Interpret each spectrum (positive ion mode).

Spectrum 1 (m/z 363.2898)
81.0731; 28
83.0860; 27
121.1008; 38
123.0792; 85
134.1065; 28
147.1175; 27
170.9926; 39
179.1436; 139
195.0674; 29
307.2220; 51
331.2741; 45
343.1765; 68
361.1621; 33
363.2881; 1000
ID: By mass alone: 147.1175 C11H15+, 83.0860 C6H11+. Observed at 10.6 min.

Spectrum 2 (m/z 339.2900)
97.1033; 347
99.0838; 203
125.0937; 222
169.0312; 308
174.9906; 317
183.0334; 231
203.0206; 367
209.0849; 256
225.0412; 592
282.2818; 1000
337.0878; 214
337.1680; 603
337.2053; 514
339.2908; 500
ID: Ion formula probably C21H39O3+. Another ion of the same compound would help confirm this. Some main peaks are unassigned, so the spectrum may be mixed. Observed at 10.5 min.

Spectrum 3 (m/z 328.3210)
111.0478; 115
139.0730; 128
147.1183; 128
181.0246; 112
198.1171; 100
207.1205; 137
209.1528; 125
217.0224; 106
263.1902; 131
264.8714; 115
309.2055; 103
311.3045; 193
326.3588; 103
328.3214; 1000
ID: Ion formula probably C20H42NO2+. Observed at 10.6 min.

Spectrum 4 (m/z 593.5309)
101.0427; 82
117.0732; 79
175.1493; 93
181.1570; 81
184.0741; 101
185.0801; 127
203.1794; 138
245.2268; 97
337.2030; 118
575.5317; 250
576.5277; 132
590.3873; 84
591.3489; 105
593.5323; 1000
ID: Unassigned. Observed at 10.5 min.

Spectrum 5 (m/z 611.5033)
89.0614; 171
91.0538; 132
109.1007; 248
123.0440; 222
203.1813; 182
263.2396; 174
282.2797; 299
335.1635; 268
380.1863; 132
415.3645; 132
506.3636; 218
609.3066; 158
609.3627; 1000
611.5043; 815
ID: Ion formula probably C40H67O4+. Some main peaks are unassigned, so the spectrum may be mixed. Observed at 10.5 min.

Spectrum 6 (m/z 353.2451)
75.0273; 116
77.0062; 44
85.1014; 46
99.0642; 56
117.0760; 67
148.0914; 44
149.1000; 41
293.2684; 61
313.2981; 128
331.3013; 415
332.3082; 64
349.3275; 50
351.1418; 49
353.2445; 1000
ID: By mass alone: 85.1014 C6H13+. Observed at 10.5 min.

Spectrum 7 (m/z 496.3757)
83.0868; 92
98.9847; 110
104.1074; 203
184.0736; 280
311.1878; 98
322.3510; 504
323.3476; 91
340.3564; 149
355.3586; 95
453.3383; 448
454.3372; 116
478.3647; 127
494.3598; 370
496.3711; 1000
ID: Losses from the precursor: C2H8NO4P to 355.3586. By mass alone: 104.1074 C5H14NO+. Often a marker: 104.1074 (choline); isomers are possible. Observed at 10.1 min.

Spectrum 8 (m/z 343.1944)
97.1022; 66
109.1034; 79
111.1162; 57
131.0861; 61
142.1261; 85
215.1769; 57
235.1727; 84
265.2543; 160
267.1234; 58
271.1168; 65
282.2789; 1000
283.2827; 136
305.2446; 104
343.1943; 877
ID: By mass alone: 131.0861 C10H11+, 97.1022 C7H13+. Observed at 10.3 min.

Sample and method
Organism or sample type: Mus musculus
Instrument: maXis 4G
Preparation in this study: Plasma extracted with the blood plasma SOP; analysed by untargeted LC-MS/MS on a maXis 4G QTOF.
Group: germ-free mouse
Data set: Nobel twin study blood plasma
Accession: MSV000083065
